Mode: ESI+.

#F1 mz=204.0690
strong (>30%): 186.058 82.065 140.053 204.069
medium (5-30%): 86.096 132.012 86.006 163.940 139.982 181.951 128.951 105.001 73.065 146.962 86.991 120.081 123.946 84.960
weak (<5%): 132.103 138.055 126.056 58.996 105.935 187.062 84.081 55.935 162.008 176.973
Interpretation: C8H14NO3S+; most likely C8H13NO3S as [M+H]+. No structure assigned. Likely class: Carboxylic acids and derivatives. (p = 0.85). Retention time: 39 s.
Peaks:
  m/z 204.069 precursor
  m/z 186.058 C8H12NO2S+ (H2O lost)
  m/z 140.053 C7H10NS+ (CH2O2 + H2O lost)
  m/z 138.055 C7H8NO2+ (CH6OS lost)
  m/z 132.103 C6H14NO2+ (C2OS lost)
  m/z 132.012 C4H6NO2S+ (C4H8O lost)
  m/z 126.056 C6H8NO2+ (C2H6OS lost)
  m/z 120.081 C8H10N+ (H4O3S lost)
  m/z 105.001 C3H5O2S+ (C5H9NO lost)
  m/z 86.991 C3H3OS+
  m/z 86.096 C5H12N+
  m/z 86.006 C3H4NS+
  m/z 84.081 C5H10N+
  m/z 82.065 C5H8N+
  m/z 73.065 C4H9O+
  m/z 58.996 C2H3S+

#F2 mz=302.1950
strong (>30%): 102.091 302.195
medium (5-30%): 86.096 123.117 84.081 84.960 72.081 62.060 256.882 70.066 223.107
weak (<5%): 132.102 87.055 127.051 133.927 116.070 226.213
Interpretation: [M+H]+ of C15H27NO5; best candidate, uncertain: CC1(C)CC(OC(=O)CCC(=O)O)CC(C)(C)N1CCO. (p = 0.58). Retention time: 39 s.
Peaks:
  m/z 302.195 precursor
  m/z 132.102 C6H14NO2+
  m/z 123.117 C9H15+
  m/z 102.091 C5H12NO+
  m/z 86.096 C5H12N+
  m/z 84.081 C5H10N+
  m/z 72.081 C4H10N+
  m/z 70.066 C4H8N+
  m/z 62.060 C2H8NO+
Possible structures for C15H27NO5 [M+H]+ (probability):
  CC1(C)CC(OC(=O)CCC(=O)O)CC(C)(C)N1CCO 0.58
  CC1(C)CC(O)CC(C)(C)N1CCOC(=O)CCC(=O)O 0.05
  CCON1C(C)(C)CC(OC(=O)CCC(=O)O)CC1(C)C 0.04
  CC(O)N1C(C)(C)CC(OC(=O)CCC(=O)O)CC1(C)C 0.03
  not listed 0.30

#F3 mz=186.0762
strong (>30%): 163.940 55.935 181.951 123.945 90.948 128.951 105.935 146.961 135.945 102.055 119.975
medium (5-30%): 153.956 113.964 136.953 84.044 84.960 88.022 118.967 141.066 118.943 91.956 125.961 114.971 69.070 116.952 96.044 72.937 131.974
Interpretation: Reads as inorganic or metal-containing ion. (p = 0.80). Retention time: 40 s.

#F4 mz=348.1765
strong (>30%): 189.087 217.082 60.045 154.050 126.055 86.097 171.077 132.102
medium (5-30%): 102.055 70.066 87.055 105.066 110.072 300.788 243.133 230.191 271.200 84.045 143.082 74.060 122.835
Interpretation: Tentatively Ser-Glu-Ile, CCC(C)C(NC(=O)C(CCC(=O)O)NC(=O)C(N)CO)C(=O)O or a related isomer (C14H25N3O7, [M+H]+). Likely class: Carboxylic acids and derivatives. (p = 0.52). Retention time: 40 s.
Peaks:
  m/z 243.133 C11H19N2O4+
  m/z 217.082 C8H13N2O5+
  m/z 189.087 C7H13N2O4+
  m/z 171.077 C7H11N2O3+
  m/z 154.050 C7H8NO3+
  m/z 143.082 C6H11N2O2+
  m/z 132.102 C6H14NO2+
  m/z 126.055 C6H8NO2+
  m/z 110.072 C5H8N3+
  m/z 105.066 C3H9N2O2+
  m/z 102.055 C4H8NO2+
  m/z 87.055 C3H7N2O+
  m/z 86.097 C5H12N+
  m/z 84.045 C4H6NO+
  m/z 74.060 C3H8NO+
  m/z 70.066 C4H8N+
  m/z 60.045 C2H6NO+
Possible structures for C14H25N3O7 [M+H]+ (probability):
  Ser-Glu-Leu, CC(C)CC(NC(=O)C(CCC(=O)O)NC(=O)C(N)CO)C(=O)O 0.24
  Ser-Glu-Ile, CCC(C)C(NC(=O)C(CCC(=O)O)NC(=O)C(N)CO)C(=O)O 0.07
  not listed 0.69

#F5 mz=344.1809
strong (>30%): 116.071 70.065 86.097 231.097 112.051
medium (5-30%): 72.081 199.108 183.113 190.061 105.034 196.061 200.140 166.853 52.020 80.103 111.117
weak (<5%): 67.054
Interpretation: Tentatively Leu-Asp-Pro, CC(C)CC(N)C(=O)NC(CC(=O)O)C(=O)N1CCCC1C(=O)O or a related isomer (C15H25N3O6, [M+H]+). (p = 0.51). Retention time: 40 s.
Peaks:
  m/z 231.097 C9H15N2O5+
  m/z 200.140 C9H18N3O2+
  m/z 199.108 C9H15N2O3+
  m/z 196.061 C9H10NO4+
  m/z 183.113 C9H15N2O2+
  m/z 116.071 C5H10NO2+
  m/z 112.051 C4H6N3O+
  m/z 111.117 C8H15+
  m/z 105.034 C7H5O+
  m/z 86.097 C5H12N+
  m/z 72.081 C4H10N+
  m/z 70.065 C4H8N+
  m/z 67.054 C5H7+
Possible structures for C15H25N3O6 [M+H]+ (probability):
  Leu-Asp-Pro, CC(C)CC(N)C(=O)NC(CC(=O)O)C(=O)N1CCCC1C(=O)O 0.17
  Ile-Asp-Pro, CCC(C)C(N)C(=O)NC(CC(=O)O)C(=O)N1CCCC1C(=O)O 0.08
  not listed 0.75

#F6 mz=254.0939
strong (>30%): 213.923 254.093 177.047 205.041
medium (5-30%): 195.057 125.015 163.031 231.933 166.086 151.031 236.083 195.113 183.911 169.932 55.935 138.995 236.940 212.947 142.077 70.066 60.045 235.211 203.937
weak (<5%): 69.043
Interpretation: Ion formula probably C13H17ClNO2+. This spectrum alone may not be enough to confirm it. (p = 0.78). Retention time: 42 s.
Peaks:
  m/z 254.093 precursor
  m/z 236.083 C13H15ClNO+ (H2O lost)
  m/z 205.041 C12H10ClO+ (CH7NO lost)
  m/z 195.057 C11H12ClO+ (C2H5NO lost)
  m/z 177.047 C11H10Cl+ (C2H7NO2 lost)
  m/z 166.086 C9H12NO2+ (C4H5Cl lost)
  m/z 163.031 C10H8Cl+ (C3H9NO2 lost)
  m/z 151.031 C9H8Cl+
  m/z 138.995 C7H4ClO+
  m/z 125.015 C7H6Cl+
  m/z 70.066 C4H8N+
  m/z 60.045 C2H6NO+
Possible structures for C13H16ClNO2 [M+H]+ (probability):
  Cyclohexanone, 2-(2-chlorophenyl)-6-hydroxy-2-(methylamino), CNC1(c2ccccc2Cl)CCCC(O)C1=O 0.17
  4-Hydroxyketamine, CNC1(c2ccccc2Cl)CC(O)CCC1=O 0.13
  CNC1(c2ccccc2Cl)CCC(O)CC1=O 0.10
  not listed 0.60

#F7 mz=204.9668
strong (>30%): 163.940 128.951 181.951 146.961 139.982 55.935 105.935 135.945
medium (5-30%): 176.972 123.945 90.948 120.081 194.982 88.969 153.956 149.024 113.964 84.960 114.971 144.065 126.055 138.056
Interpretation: Reads as inorganic or metal-containing ion. (p = 0.80). Retention time: 45 s.

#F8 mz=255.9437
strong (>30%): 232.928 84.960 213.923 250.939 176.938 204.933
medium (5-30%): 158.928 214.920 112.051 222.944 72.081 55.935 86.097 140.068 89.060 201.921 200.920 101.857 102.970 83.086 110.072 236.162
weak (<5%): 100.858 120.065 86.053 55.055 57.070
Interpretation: Reads as inorganic or metal-containing ion. (p = 0.80). Retention time: 47 s.

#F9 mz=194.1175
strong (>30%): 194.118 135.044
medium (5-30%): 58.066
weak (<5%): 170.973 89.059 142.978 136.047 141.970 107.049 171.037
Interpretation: [M]+ of C11H16NO2; best candidate, uncertain: (4-carboxyphenyl)methyl-trimethylazanium, C[N+](C)(C)Cc1ccc(C(=O)O)cc1. (p = 0.56). Retention time: 48 s.
Peaks:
  m/z 194.118 precursor
  m/z 135.044 C8H7O2+ (C3H9N lost)
  m/z 58.066 C3H8N+
Possible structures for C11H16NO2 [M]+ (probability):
  (4-carboxyphenyl)methyl-trimethylazanium, C[N+](C)(C)Cc1ccc(C(=O)O)cc1 0.56
  (3-carboxyphenyl)methyl-trimethylazanium, C[N+](C)(C)Cc1cccc(C(=O)O)c1 0.06
  not listed 0.38

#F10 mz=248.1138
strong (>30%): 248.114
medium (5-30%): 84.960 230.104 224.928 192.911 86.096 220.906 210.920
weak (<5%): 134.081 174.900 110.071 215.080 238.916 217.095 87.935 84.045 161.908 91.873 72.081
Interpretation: Ion formula probably C10H18NO6+. This scan alone may not settle the call. Retention time: 49 s.

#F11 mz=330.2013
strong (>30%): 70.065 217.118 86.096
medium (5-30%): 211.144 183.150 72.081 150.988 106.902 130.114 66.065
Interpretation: Tentatively Ile-Pro-Thr, CCC(C)C(N)C(=O)N1CCCC1C(=O)NC(C(=O)O)C(C)O or a related isomer (C15H27N3O5, [M+H]+). Likely class: Carboxylic acids and derivatives. (p = 0.60). Retention time: 50 s.
Peaks:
  m/z 217.118 C9H17N2O4+
  m/z 211.144 C11H19N2O2+
  m/z 183.150 C10H19N2O+
  m/z 86.096 C5H12N+
  m/z 72.081 C4H10N+
  m/z 70.065 C4H8N+
Possible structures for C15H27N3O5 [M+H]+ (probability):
  Ile-Pro-Thr, CCC(C)C(N)C(=O)N1CCCC1C(=O)NC(C(=O)O)C(C)O 0.60
  Leu-Pro-Thr, CC(C)CC(N)C(=O)N1CCCC1C(=O)NC(C(=O)O)C(C)O 0.12
  not listed 0.28

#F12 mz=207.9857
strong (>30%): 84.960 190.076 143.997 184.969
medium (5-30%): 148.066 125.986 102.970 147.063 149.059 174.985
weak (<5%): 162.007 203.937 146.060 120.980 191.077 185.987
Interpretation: Likely calcium adduct ion: CaC6H6N3OS+. (p = 0.53). Retention time: 52 s.

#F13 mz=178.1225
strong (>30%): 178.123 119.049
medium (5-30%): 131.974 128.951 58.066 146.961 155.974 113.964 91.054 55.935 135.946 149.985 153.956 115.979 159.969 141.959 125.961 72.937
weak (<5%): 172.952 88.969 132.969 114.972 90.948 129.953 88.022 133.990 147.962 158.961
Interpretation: The ion is C11H16NO+. Retention time: 52 s.

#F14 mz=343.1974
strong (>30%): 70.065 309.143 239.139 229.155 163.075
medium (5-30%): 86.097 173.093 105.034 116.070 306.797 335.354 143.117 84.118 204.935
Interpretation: Ion formula probably C15H27N4O5+. (p = 0.86). Retention time: 53 s.
Peaks:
  m/z 239.139 C12H19N2O3+
  m/z 229.155 C11H21N2O3+
  m/z 173.093 C7H13N2O3+
  m/z 163.075 C10H11O2+
  m/z 143.117 C7H15N2O+
  m/z 116.070 C5H10NO2+
  m/z 105.034 C7H5O+
  m/z 86.097 C5H12N+
  m/z 70.065 C4H8N+
Possible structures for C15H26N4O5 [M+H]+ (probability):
  Asn-Pro-Ile, CCC(C)C(NC(=O)C1CCCN1C(=O)C(N)CC(N)=O)C(=O)O 0.13
  CCC(C)C(NC(=O)C1CCCN1C(=O)CNC(=O)CN)C(=O)O (in silico) 0.03
  not listed 0.84

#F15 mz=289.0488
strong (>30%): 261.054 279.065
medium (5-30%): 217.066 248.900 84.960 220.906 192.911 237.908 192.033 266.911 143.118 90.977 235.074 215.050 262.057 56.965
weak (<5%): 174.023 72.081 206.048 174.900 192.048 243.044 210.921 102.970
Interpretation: Mass differences fit CO to 261.054. Retention time: 54 s.

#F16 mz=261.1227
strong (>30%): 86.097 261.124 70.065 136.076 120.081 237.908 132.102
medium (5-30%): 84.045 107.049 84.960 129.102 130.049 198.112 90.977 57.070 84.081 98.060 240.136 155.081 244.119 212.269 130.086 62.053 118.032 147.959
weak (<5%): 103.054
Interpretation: Tentatively cyclo(tyrosyl-prolyl), O=C1NC(Cc2ccc(O)cc2)C(=O)N2CCCC12 or a related isomer (C14H16N2O3, [M+H]+). Likely class: Carboxylic acids and derivatives. (p = 0.67). Retention time: 56 s.
Peaks:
  m/z 261.124 precursor
  m/z 155.081 C7H11N2O2+
  m/z 136.076 C8H10NO+
  m/z 130.086 C6H12NO2+
  m/z 130.049 C5H8NO3+
  m/z 129.102 C6H13N2O+
  m/z 120.081 C8H10N+
  m/z 107.049 C7H7O+
  m/z 103.054 C8H7+
  m/z 98.060 C5H8NO+
  m/z 86.097 C5H12N+
  m/z 84.081 C5H10N+
  m/z 84.045 C4H6NO+
  m/z 70.065 C4H8N+
  m/z 57.070 C4H9+
Possible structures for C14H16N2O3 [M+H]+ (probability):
  cyclo(Phe-4-Hyp), O=C1C(Cc2ccccc2)N=C(O)C2CC(O)CN12 0.28
  cyclo(tyrosyl-prolyl), O=C1NC(Cc2ccc(O)cc2)C(=O)N2CCCC12 0.25
  cyclo(-L-Phe-D-6-Hyp), O=C1C(Cc2ccccc2)N=C(O)C2(O)CCCN12 0.12
  not listed 0.35

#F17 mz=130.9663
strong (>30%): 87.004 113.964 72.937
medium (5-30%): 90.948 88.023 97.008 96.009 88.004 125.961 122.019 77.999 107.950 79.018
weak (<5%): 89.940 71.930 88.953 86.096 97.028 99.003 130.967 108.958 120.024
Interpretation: Likely iron adduct ion: FeC2H5NO2+. (p = 0.97). Retention time: 57 s.

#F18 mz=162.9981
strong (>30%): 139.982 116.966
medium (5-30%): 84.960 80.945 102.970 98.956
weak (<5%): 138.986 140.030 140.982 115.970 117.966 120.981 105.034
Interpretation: Reads as inorganic or metal-containing ion. (p = 0.80). Retention time: 58 s.

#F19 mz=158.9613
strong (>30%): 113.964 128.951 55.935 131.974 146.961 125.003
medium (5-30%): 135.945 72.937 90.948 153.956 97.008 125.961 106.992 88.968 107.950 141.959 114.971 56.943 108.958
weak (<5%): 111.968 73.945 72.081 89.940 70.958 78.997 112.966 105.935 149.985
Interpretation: Reads as inorganic or metal-containing ion. (p = 0.80). Retention time: 58 s.

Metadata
Species: Mus musculus
Acquired on: Q Exactive
Preparation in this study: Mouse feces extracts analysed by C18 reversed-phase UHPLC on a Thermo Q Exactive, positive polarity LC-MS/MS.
Sample: material: feces; medium: high-fat diet; genotype: wild type
Project: SEED - Fpr1
Keywords: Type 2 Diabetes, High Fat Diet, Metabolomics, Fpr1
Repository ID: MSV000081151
